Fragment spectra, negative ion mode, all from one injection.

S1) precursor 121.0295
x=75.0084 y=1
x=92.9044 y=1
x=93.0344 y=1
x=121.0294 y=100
C7H5O2-; most likely C7H6O2 as [M-H]-. No structure assigned. Energy setting: 15.

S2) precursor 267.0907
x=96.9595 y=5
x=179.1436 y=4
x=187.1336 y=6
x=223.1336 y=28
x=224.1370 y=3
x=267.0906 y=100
Composition C10H19O6S-; not identified further. This scan alone may not settle the call. Energy setting: 20.

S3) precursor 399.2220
x=96.9600 y=45 (HO4S-)
x=399.2212 y=100 (C21H35O5S- precursor)
Tentative composition C21H35O5S-. Energy setting: 40.
Chance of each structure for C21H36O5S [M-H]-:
- CC(O)C1CCC2C3CCC4CC(OS(=O)(=O)O)CCC4(C)C3CCC12C, p=0.43
- CC(OS(=O)(=O)O)C1CCC2C3CCC4CC(O)CCC4(C)C3CCC12C, p=0.04
- CC12CCCCC1CCC1C2CCC2(C)C(CC(O)OS(=O)(=O)O)CCC12, p=0.04
- something else, p=0.49

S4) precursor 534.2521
x=96.9600 y=79 (HO4S- hydrogen sulfate)
x=118.9419 y=2
x=414.3017 y=3
x=437.2369 y=2
x=466.2531 y=2
x=534.2510 y=100 (C26H41NNaO7S- precursor)
[M+Na-2H]- of C26H43NO7S, probably Sulfoglycolithocholic acid, CC(CCC(=O)NCC(=O)O)C1CCC2C3CCC4CC(OS(=O)(=O)O)CCC4(C)C3CCC12C. Class: Steroids and steroid derivatives. This ion alone may not settle the call. Energy setting: 40.

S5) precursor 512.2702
x=96.9598 y=1 (HO4S-)
x=113.0240 y=1 (C5H5O3-)
x=432.3123 y=4 (C26H42NO4-)
x=512.2686 y=100 (C26H42NO7S- precursor)
[M-H]- of C26H43NO7S; best candidate, uncertain: Sulfoglycolithocholic acid, CC(CCC(=O)NCC(=O)O)C1CCC2C3CCC4CC(OS(=O)(=O)O)CCC4(C)C3CCC12C. Energy setting: 20.
Chance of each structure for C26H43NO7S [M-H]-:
- Sulfoglycolithocholic acid, CC(CCC(=O)NCC(=O)O)C1CCC2C3CCC4CC(OS(=O)(=O)O)CCC4(C)C3CCC12C, p=0.58
- something else, p=0.42

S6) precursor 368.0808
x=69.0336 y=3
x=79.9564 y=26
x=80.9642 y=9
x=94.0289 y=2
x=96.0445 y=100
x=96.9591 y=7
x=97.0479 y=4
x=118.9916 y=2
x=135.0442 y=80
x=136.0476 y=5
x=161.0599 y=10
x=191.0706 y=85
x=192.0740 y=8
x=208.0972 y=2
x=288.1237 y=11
Losses from the precursor: SO3 to 288.1237. Tentative formulas, best first: C16H18NO7S- (85% of fragment height). Energy setting: 50.

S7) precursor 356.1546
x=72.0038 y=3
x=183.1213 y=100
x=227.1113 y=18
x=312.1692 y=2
Losses from the precursor: C5H7NO3 to 227.1113. Tentative formulas, best first: C17H26NO5S- (93% of fragment height). The first would be C17H27NO5S as [M-H]-. Assuming C17H26NO5S-: assigned ions: 227.1113 C12H19O2S-, 183.1213 C11H19S-. Energy setting: 25.

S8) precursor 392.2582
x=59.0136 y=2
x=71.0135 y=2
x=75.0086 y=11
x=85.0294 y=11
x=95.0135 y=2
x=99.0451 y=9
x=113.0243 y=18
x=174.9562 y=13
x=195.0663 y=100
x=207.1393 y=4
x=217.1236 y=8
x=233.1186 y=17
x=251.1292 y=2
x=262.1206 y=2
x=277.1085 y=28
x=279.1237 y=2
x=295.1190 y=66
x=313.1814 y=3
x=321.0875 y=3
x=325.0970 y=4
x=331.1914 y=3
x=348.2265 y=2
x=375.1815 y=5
By mass alone: 113.0243 C5H5O3-, 85.0294 C4H5O2-, 75.0086 C2H3O3-. Often a marker: 113.0243 (hexuronic acid or hexose fragment); isomers are possible. Energy setting: 25.

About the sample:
Organism listed for the study: Homo sapiens
Data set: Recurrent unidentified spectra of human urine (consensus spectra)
